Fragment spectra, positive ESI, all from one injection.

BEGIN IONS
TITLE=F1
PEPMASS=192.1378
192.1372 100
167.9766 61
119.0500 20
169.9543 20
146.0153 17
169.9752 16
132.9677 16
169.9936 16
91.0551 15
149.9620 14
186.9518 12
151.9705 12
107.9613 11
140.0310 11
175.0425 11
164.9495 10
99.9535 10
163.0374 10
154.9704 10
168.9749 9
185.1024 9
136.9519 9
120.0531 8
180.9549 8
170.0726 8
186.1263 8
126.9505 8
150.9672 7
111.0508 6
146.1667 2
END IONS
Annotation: Best ion formula, uncertain: C12H18NO+. This scan alone may not settle the call. Much of the strong signal is not assigned to this ion. tR 212 s.

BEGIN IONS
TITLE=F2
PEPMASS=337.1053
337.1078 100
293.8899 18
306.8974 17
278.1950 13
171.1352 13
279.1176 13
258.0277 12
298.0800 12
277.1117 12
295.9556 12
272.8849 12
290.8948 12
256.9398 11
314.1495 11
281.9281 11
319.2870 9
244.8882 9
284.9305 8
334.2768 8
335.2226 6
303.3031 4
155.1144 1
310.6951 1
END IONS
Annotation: Best ion formula, uncertain: C18H18NaO5+. Another ion of the same compound would help confirm this. Much of the strong signal is not assigned to this ion. tR 86 s.

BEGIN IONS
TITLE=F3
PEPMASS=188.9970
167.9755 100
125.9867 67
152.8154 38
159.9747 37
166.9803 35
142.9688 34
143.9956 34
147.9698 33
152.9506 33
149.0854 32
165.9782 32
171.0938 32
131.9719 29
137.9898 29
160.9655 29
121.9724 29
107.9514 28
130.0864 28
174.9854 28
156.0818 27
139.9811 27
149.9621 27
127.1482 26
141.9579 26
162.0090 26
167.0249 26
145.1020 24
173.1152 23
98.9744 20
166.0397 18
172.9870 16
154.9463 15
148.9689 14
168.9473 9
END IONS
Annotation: Precursor loses C2H4 to 160.9655. No confident formula. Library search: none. tR 68 s.

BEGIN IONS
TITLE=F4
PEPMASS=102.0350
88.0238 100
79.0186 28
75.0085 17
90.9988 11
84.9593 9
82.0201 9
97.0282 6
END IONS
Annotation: No confident formula. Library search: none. tR 288 s.

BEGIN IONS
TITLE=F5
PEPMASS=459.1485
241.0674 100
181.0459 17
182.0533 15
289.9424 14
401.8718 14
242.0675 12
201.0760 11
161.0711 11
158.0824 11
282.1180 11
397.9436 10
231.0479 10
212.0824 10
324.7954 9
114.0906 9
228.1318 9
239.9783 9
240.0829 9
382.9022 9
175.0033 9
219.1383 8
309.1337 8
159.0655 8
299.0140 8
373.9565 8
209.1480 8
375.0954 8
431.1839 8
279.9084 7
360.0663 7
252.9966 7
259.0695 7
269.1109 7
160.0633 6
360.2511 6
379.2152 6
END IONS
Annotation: No confident formula. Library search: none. tR 183 s.

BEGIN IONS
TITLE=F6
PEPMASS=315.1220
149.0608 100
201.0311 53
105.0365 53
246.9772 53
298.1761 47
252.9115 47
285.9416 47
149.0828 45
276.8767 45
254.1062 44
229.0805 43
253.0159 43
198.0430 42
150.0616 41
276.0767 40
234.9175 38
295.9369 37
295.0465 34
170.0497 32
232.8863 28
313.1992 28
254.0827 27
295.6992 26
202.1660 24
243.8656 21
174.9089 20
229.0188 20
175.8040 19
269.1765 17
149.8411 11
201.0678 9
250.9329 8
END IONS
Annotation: Best ion formula, uncertain: C18H19O5+. This scan alone may not settle the call. Much of the strong signal is not assigned to this ion. tR 208 s.

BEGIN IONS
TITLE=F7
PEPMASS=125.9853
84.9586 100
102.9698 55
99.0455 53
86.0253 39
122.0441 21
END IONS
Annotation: No confident formula. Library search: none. tR 151 s.

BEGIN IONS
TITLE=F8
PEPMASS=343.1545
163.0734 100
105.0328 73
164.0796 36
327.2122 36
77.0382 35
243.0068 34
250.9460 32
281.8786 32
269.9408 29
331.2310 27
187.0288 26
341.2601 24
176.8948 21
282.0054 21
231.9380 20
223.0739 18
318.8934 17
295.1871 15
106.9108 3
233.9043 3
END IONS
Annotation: Ion formula C20H23O5+; adduct and structure open. Much of the strong signal is not assigned to this ion. tR 84 s.

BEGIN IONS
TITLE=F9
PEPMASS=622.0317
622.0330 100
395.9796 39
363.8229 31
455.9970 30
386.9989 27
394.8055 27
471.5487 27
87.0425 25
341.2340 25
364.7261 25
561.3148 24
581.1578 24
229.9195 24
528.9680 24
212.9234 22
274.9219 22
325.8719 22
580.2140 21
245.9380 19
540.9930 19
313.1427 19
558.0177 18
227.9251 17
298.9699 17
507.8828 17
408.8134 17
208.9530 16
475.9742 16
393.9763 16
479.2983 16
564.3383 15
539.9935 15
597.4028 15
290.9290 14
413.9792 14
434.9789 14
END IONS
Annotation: Precursor loses CH2O2 + H2O to 558.0177, C6H10O4 to 475.9742. No confident formula. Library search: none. tR 107 s.

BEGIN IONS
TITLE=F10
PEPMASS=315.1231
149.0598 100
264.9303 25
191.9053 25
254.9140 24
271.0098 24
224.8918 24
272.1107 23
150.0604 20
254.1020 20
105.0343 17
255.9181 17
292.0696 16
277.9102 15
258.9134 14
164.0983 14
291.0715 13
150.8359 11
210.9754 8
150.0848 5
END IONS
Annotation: [M+H]+ of C18H18O5; best candidate, uncertain: Diethylene glycol dibenzoate, O=C(OCCOCCOC(=O)c1ccccc1)c1ccccc1. Much of the strong signal is not assigned to this ion. tR 89 s.

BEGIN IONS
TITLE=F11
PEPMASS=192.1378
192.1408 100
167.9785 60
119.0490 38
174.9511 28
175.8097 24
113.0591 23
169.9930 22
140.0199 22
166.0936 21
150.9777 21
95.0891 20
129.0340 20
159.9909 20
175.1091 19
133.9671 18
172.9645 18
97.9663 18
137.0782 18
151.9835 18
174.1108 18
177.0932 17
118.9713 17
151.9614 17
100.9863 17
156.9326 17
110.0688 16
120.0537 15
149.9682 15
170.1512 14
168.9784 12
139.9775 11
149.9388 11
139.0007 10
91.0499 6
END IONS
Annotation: Best ion formula, uncertain: C12H18NO+. This scan alone may not settle the call. Much of the strong signal is not assigned to this ion. tR 244 s.

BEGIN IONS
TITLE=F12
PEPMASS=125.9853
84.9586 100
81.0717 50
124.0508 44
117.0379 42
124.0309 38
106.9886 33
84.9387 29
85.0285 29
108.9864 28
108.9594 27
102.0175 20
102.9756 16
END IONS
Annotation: Precursor loses NH3 to 108.9594. No confident formula. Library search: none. tR 54 s.

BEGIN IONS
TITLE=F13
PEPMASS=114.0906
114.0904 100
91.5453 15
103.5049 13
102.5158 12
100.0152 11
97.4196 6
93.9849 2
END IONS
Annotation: Best ion formula, uncertain: C6H12NO+. This scan alone may not settle the call. tR 129 s.

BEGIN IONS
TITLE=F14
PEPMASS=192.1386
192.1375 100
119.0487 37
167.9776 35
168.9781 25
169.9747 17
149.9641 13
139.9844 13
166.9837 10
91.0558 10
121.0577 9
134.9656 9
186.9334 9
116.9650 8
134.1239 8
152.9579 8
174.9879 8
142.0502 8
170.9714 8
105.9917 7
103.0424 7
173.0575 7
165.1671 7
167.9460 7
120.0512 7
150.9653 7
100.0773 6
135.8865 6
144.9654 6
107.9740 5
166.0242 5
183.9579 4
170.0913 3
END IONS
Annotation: Likely formula C12H17NO ([M+H]+, ion C12H18NO+). tR 50 s.

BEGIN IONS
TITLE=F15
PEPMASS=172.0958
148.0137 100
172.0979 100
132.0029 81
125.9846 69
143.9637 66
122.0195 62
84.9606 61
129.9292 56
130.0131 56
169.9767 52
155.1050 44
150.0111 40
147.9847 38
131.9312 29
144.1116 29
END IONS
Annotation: Best ion formula, uncertain: C8H14NO3+. This scan alone may not settle the call. Much of the strong signal is not assigned to this ion. tR 133 s.

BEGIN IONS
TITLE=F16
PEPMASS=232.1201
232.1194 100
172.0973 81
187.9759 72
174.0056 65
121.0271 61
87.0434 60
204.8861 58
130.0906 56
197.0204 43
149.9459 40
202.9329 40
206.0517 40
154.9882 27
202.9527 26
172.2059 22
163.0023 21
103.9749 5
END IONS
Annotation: Best ion formula, uncertain: C10H18NO5+. This scan alone may not settle the call. Much of the strong signal is not assigned to this ion. tR 207 s.

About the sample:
Source: Pan troglodytes
Instrument: maXis
Preparation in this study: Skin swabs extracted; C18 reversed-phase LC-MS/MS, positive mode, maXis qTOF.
Material: skin swab
Method: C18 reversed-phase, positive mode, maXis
Data set: Skin of the Hadza - C18-LC-MS/MS Positive Polarity
MassIVE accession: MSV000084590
